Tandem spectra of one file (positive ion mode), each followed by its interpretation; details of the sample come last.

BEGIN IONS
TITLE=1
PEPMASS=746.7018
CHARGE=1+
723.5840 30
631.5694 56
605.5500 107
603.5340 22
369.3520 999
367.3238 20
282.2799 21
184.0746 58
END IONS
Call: Ranked ion formulas (unconfirmed): C48H92NO4+, score 0.58. Under C48H92NO4+: fragment formulas: 631.5694 C41H75O4+, 605.5500 C39H73O4+, 369.3520 C27H45+. Retention time: 22.0 min.

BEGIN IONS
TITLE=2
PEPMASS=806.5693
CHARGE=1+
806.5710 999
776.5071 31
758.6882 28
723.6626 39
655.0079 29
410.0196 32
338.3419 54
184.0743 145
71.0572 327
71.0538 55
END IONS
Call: Tentative composition C46H81NO8P+. Retention time: 22.0 min.

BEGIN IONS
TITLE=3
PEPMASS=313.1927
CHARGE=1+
271.1463 365 C16H19N2O2+ (loss of C3H6)
215.0833 999 C12H11N2O2+ (loss of C7H14)
198.2703 73
132.7466 72
86.1467 71
72.9224 176
50.7055 55
END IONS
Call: Tentative composition C19H25N2O2+. Retention time: 22.0 min.

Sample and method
Source: Mus musculus
Acquired on: Q Exactive
Study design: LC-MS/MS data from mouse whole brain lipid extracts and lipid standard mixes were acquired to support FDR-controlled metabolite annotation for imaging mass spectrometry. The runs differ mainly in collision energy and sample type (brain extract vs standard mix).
Material: whole brain
Extract: chloroform lipid extract, 3x diluted
Genotype: wild type
Data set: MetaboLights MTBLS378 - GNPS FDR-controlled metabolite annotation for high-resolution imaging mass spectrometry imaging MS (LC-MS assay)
